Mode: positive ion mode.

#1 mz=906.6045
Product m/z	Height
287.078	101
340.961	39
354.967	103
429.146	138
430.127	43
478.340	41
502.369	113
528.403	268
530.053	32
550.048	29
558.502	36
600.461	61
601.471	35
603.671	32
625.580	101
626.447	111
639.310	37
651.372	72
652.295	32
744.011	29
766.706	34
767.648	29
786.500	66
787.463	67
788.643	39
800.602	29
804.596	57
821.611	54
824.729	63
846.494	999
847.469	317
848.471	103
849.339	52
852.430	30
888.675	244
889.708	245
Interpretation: Ion formula probably C47H89NO13P+. Another ion of the same compound would help confirm this. Some main peaks are unassigned, so the spectrum may be mixed. Observed at 18.0 min.

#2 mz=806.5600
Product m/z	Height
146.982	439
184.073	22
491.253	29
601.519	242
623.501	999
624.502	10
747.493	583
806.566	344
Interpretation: Likely the lipid PC 36:3 (C44H82NO8P, [M+Na]+). Confidence 0.83. Observed at 19.4 min.
Peak formulas, by exact mass: 806.566 = precursor; 747.493 = C41H73NaO8P+ (C3H9N lost); 601.519 = C39H69O4+; 146.982 = C2H5NaO4P+

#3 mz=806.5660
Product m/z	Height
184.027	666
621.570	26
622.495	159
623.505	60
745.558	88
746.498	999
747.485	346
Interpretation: Ion formula probably C46H81NO8P+. A better scan would help confirm this. Observed at 17.7 min.

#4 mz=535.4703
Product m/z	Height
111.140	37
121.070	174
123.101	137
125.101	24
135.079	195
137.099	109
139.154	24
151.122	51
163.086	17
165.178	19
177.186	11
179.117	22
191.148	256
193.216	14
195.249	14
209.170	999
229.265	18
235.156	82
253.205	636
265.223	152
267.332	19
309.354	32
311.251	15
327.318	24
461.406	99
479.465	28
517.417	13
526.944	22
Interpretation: Composition C34H63O4+; not identified further. A better scan would help confirm this. Observed at 17.9 min.

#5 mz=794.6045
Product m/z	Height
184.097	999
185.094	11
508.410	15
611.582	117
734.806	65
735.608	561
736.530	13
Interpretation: Tentatively the lipid PC 38:3 (C46H86NO8P, [M+H-H2O]+). A better scan would help confirm this. Confidence 0.68. Observed at 19.9 min.
Peak formulas, by exact mass: 184.097 = C9H14NO3+

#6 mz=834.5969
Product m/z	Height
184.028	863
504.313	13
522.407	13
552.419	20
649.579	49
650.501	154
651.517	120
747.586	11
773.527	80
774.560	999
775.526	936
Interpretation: Ion formula probably C48H85NO8P+. A better scan would help confirm this. Confidence 0.70. Observed at 19.6 min.
Peak formulas, by exact mass: 775.526 = C45H76O8P+ (C3H9N lost); 650.501 = C39H71O5P+•; 184.028 = C8H9O3P+•

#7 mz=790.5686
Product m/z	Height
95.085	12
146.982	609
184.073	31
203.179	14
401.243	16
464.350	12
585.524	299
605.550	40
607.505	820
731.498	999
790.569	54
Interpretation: Likely formula C44H82NO7P ([M+Na]+, ion C44H82NNaO7P+). Likely class: Glycerophospholipids. Confidence 0.75. Observed at 19.9 min.
Peak formulas, by exact mass: 790.569 = precursor; 731.498 = C41H73NaO7P+ (C3H9N lost); 605.550 = C39H73O4+; 585.524 = C39H69O3+; 146.982 = C2H5NaO4P+

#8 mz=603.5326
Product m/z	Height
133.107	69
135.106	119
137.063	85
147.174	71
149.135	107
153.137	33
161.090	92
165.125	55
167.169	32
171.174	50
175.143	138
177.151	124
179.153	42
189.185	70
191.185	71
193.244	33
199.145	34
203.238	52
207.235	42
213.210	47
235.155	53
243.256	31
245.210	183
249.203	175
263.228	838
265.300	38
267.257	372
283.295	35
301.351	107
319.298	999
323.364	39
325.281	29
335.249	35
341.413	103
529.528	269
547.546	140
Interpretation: Ion formula probably C39H71O4+. Observed at 17.4 min.

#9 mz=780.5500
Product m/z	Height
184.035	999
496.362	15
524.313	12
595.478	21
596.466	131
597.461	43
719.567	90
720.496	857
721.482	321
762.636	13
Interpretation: Ion formula probably C44H79NO8P+. Observed at 17.5 min.

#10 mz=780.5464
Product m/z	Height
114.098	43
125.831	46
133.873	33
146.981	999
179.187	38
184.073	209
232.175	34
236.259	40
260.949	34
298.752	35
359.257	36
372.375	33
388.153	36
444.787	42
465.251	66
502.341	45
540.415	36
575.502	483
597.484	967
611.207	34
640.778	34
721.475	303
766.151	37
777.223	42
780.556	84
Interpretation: Likely formula C42H80NO8P ([M+Na]+, ion C42H80NNaO8P+). Likely class: Glycerophospholipids. Confidence 0.81. Observed at 19.0 min.
Peak formulas, by exact mass: 780.556 = precursor; 721.475 = C39H71NaO8P+ (C3H9N lost); 502.341 = C28H50NNaO3P+; 146.981 = C2H5NaO4P+

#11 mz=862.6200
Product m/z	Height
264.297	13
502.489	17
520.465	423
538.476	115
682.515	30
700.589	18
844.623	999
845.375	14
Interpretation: Composition C46H88NO13+; not identified further. A better scan would help confirm this. Some main peaks are unassigned, so the spectrum may be mixed. Observed at 18.2 min.

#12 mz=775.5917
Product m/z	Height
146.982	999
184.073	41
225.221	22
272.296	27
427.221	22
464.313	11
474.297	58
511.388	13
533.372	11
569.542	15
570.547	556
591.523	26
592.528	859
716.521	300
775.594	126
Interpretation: Ion formula probably C42H84N2O8P+. A better scan would help confirm this. Confidence 0.75. Observed at 19.3 min.
Peak formulas, by exact mass: 775.594 = precursor; 716.521 = C39H75NO8P+ (C3H9N lost); 592.528 = C37H70NO4+; 474.297 = C24H45NO6P+; 184.073 = C5H15NO4P+

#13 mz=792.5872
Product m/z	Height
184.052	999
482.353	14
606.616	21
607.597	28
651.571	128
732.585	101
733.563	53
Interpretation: Likely the lipid PC 38:4 (C46H84NO8P, [M+H-H2O]+). Confidence 0.78. Observed at 19.4 min.
Peak formulas, by exact mass: 651.571 = C44H75O3+

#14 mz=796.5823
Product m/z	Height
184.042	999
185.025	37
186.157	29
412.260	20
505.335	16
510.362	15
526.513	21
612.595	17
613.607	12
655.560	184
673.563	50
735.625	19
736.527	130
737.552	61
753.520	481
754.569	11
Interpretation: Ion formula probably C45H83NO8P+. Observed at 19.7 min.
Peak formulas, by exact mass: 736.527 = C42H75NO7P+ (C3H8O lost)

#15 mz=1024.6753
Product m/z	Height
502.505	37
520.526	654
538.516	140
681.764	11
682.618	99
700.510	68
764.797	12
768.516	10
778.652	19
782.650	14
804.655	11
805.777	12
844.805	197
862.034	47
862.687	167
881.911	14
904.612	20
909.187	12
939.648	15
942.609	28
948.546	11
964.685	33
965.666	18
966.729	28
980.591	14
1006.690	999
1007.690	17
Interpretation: Ion formula probably C52H98NO18+. A better scan would help confirm this. Some main peaks are unassigned, so the spectrum may be mixed. Observed at 17.6 min.

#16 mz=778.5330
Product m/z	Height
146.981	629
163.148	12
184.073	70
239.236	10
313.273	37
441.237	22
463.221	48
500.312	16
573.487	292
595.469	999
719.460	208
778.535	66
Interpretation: Ion formula probably C42H78NNaO8P+. Likely class: Glycerophospholipids. Confidence 0.51. Observed at 17.8 min.
Peak formulas, by exact mass: 778.535 = precursor; 719.460 = C39H69NaO8P+ (C3H9N lost); 573.487 = C37H65O4+; 463.221 = C23H37NaO6P+; 146.981 = C2H5NaO4P+

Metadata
Sample origin: Homo sapiens
Acquired on: LTQ Velos ETD
Study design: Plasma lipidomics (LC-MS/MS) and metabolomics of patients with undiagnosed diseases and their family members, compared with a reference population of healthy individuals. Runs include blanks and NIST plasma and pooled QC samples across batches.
Sample metadata: method: LC-MS/MS lipidomics, positive mode; clinical group: undiagnosed disease network participant (proband or relative); material: blood plasma
Dataset: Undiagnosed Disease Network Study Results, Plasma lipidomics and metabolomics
